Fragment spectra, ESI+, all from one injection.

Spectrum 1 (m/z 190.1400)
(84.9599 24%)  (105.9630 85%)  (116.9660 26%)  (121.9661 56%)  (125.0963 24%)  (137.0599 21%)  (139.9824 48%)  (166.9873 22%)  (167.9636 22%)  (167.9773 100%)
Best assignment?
Formula: undetermined. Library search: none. Observed at 0.7 min.

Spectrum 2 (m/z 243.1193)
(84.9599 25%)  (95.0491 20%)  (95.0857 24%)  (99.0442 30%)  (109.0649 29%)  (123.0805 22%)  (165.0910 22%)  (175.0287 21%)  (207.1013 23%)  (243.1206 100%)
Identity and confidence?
Tentative composition C10H20NaO5+. This ion alone may not settle the call. Observed at 0.7 min.
Assigned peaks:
m/z 95.0491 C6H7O+
m/z 95.0857 C7H11+
m/z 99.0442 C5H7O2+
m/z 109.0649 C7H9O+
m/z 165.0910 C10H13O2+ (H7NaO3 lost)
m/z 243.1206 C10H20NaO5+ (precursor)

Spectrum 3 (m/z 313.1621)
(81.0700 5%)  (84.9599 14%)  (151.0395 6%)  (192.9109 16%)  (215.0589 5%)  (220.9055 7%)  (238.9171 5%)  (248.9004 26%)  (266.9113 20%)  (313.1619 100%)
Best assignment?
Tentative composition C14H26NaO6+. A better scan would help confirm this. Observed at 0.7 min.

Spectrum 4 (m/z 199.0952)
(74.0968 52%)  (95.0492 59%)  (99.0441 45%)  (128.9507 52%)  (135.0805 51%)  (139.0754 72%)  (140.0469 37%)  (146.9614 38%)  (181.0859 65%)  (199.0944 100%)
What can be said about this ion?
Losses from the precursor: H2O to 181.0859, C2H4O2 to 139.0754, CH2O2 + H2O to 135.0805. Formula: undetermined. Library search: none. Observed at 0.7 min.

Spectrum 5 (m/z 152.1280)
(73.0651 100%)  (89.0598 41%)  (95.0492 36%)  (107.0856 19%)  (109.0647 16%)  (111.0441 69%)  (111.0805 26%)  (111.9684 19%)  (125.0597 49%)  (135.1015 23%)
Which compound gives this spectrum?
Tentatively 2-(2-Ethoxyethoxy)ethanol, CCOCCOCCO (C6H14O3, [M+NH4]+). Some main peaks are unassigned, so the spectrum may be mixed. Observed at 0.7 min.

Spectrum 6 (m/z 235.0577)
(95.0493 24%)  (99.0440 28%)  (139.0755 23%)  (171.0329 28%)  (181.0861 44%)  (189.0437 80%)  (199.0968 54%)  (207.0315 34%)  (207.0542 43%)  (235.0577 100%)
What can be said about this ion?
Tentative composition C10H12NaO5+. A better scan would help confirm this. Some main peaks are unassigned, so the spectrum may be mixed. Observed at 0.7 min.

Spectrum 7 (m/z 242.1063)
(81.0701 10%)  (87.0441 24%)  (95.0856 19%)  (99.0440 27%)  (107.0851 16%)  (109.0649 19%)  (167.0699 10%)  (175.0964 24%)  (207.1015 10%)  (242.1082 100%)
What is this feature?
Small ions: 107.0851 C8H11+, 95.0856 C7H11+, 81.0701 C6H9+. Formula: undetermined. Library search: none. Observed at 0.7 min.

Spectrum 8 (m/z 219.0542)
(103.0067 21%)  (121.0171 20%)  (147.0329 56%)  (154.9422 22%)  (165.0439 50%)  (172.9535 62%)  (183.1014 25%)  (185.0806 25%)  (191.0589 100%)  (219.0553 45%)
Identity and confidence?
Reads as calcium adduct ion (CaC8H14NO2Na+). Observed at 0.7 min.

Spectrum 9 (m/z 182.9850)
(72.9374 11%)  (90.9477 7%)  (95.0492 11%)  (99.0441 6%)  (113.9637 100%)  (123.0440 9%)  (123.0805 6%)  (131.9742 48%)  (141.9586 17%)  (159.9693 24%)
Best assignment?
Reads as iron adduct ion (FeC5H7N2O2+). A better scan would help confirm this. Observed at 0.7 min.

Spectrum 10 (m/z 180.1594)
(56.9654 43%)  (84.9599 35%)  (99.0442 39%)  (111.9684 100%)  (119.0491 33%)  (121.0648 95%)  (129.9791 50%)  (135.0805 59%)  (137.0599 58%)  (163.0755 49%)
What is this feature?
Tentative composition C8H22NO3+. This ion alone may not settle the call. Some main peaks are unassigned, so the spectrum may be mixed. Observed at 0.7 min.

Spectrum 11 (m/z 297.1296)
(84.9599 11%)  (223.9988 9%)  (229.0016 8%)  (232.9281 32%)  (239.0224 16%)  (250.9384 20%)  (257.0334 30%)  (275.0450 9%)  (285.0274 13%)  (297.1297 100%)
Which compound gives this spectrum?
Formula: undetermined. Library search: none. Observed at 0.7 min.

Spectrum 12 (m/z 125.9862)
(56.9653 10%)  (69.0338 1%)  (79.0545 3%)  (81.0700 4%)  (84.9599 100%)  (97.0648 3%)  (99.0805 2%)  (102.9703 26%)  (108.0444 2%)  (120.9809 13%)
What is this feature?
Reads as calcium adduct ion (CaC3H4NO2+). Observed at 0.8 min.

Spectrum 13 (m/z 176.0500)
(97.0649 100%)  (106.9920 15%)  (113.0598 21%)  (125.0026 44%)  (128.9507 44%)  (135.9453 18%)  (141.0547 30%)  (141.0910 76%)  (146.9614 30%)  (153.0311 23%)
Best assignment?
Formula: undetermined. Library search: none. Observed at 0.8 min.

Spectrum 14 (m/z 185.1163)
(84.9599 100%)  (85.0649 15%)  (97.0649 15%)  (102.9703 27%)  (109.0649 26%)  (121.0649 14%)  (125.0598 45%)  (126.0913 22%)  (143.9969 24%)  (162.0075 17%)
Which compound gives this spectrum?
Ion C10H17O3+, likely [M+H]+ of C10H16O3; structure open. Some main peaks are unassigned, so the spectrum may be mixed. Observed at 0.8 min.

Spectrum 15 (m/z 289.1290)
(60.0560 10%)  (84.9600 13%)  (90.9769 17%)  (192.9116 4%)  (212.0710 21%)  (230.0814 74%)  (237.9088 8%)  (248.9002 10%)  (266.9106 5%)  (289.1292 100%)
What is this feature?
Tentative composition C14H17N4O3+. Observed at 0.8 min.
Assigned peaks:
m/z 212.0710 C13H10NO2+ (CH7N3O lost)
m/z 230.0814 C13H12NO3+ (CH5N3 lost)
m/z 289.1292 C14H17N4O3+ (precursor)

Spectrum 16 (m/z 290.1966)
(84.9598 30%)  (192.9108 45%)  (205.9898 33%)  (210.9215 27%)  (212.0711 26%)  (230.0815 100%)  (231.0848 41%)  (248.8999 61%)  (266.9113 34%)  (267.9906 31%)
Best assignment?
Tentative composition C14H28NO5+. A better scan would help confirm this. Some main peaks are unassigned, so the spectrum may be mixed. Observed at 0.8 min.

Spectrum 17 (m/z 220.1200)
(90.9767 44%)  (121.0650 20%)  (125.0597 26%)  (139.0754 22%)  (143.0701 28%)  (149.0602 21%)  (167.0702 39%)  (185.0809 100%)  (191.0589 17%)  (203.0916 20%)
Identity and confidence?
Formula: undetermined. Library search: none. Observed at 0.8 min.

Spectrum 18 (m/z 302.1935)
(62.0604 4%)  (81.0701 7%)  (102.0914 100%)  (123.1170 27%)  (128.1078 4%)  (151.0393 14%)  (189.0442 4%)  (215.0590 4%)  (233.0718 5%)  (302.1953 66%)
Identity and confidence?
Small ions: 123.1170 C9H15+, 81.0701 C6H9+. Formula candidates: C13H29NNaO5+ (score 0.11, explains 72%). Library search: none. Observed at 0.8 min.

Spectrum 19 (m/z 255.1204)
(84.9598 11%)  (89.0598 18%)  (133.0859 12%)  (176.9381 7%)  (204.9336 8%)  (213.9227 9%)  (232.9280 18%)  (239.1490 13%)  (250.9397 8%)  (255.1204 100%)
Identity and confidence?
Ion C11H20NaO5+, likely [M+Na]+ of C11H20O5; structure open. Observed at 0.8 min.

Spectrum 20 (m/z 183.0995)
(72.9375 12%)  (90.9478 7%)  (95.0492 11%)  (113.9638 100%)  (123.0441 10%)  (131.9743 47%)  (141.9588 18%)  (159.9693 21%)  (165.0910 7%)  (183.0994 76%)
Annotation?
Tentative composition C6H11N6O+. A better scan would help confirm this. Some main peaks are unassigned, so the spectrum may be mixed. Observed at 0.8 min.

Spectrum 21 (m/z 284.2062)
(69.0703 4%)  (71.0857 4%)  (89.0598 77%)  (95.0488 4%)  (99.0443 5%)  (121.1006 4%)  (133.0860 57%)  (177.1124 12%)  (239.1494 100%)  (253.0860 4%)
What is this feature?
Tentatively 3,6,9,12,15-Pentaoxaheptadecan-1-ol, CCOCCOCCOCCOCCOCCO (C12H26O6, [M+NH4]+). Likely class: Organooxygen compounds. Observed at 0.8 min.
Structure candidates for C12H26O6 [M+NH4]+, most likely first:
3,6,9,12,15-Pentaoxaheptadecan-1-ol, CCOCCOCCOCCOCCOCCO 0.52
other 0.48
Assigned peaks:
m/z 69.0703 C5H9+
m/z 89.0598 C4H9O2+
m/z 99.0443 C5H7O2+
m/z 239.1494 C10H23O6+ (C2H7N lost)

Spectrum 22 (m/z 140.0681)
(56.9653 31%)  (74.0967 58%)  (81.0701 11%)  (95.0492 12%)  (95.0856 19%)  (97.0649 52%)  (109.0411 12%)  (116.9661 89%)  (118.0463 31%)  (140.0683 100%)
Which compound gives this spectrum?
The ion is C5H11NNaO2+. This ion alone may not settle the call. Some main peaks are unassigned, so the spectrum may be mixed. Observed at 0.8 min.

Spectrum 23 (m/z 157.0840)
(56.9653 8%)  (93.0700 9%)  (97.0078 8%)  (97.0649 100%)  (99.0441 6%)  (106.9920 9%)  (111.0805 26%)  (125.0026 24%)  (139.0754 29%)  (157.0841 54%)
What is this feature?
Tentative composition C6H14NaO3+. A better scan would help confirm this. Observed at 0.9 min.
Assigned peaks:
m/z 97.0649 C6H9O+ (H5NaO2 lost)
m/z 157.0841 C6H14NaO3+ (precursor)

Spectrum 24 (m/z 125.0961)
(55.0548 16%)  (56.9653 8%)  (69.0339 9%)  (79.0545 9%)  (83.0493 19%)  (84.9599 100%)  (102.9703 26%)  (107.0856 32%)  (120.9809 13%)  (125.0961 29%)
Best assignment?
Tentative composition C8H13O+. May be an in-source fragment. Some main peaks are unassigned, so the spectrum may be mixed. Observed at 0.9 min.

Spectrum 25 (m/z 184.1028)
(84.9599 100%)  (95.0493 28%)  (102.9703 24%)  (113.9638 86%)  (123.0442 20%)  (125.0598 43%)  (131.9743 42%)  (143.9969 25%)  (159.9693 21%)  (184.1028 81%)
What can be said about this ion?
Formula: undetermined. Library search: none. Observed at 0.9 min.

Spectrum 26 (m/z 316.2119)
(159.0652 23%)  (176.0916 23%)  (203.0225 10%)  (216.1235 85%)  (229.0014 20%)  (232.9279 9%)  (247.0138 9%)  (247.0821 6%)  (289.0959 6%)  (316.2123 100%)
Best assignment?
Ion C16H30NO5+, likely [M+H]+ of C16H29NO5; structure open. A better scan would help confirm this. Observed at 0.9 min.
Structure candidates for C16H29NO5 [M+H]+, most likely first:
COC(=O)CCC(=O)OCCN1C(C)(C)CC(O)CC1(C)C 0.28
C=C(CC(=O)OC)OOCCN1C(C)(C)CC(O)CC1(C)C 0.17
other 0.55
Assigned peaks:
m/z 159.0652 C7H11O4+
m/z 176.0916 C7H14NO4+
m/z 216.1235 C10H18NO4+
m/z 316.2123 C16H30NO5+ (precursor)

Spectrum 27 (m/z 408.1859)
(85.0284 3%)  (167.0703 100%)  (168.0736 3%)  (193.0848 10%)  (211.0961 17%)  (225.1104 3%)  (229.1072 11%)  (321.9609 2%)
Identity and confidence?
Tentatively COc1cc(CC(O)CO)cc(OC)c1OC1OC(CO)C(O)C(O)C1O or a related isomer (C17H26O10, [M+NH4]+). Observed at 0.9 min.
Structure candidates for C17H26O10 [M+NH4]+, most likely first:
COc1cc(CC(O)CO)cc(OC)c1OC1OC(CO)C(O)C(O)C1O 0.53
Todatriol glucoside, COc1cc(CC(O)COC2OC(CO)C(O)C(O)C2O)cc(O)c1OC 0.10
COc1cc(CC(O)COC2OC(CO)C(O)C(O)C2O)cc(OC)c1O 0.06
other 0.31
Assigned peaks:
m/z 167.0703 C9H11O3+
m/z 211.0961 C11H15O4+
m/z 229.1072 C11H17O5+

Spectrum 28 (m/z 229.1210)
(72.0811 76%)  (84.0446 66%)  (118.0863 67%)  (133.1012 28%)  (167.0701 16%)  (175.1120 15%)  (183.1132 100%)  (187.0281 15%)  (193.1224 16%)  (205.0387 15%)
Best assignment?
Small ions: 72.0811 C4H10N+. Formula: undetermined. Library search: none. Observed at 0.9 min.

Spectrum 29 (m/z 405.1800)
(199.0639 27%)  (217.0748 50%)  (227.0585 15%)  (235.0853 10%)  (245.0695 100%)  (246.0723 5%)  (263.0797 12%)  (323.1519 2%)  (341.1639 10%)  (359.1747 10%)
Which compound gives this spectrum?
Losses from the precursor: CH2O2 to 359.1747. Formula candidates: C16H29N4O6S+ (score 0.19, explains 98%). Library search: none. Observed at 1.0 min.

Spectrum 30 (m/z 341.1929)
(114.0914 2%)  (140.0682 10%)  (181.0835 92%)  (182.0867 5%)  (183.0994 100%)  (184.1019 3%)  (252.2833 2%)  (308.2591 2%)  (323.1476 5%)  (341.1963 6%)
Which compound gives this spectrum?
Formula: undetermined. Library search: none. Observed at 1.0 min.

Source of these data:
Organism: Homo sapiens
Acquired on: Q Exactive
Clinical group: healthy
Material: arm skin
Method: C18 positive ESI, Q Exactive
Extract: ethanol-water (9:1)
Study: Amerindians UrbanizationGradient
Keywords: feces, urine, skin, urban
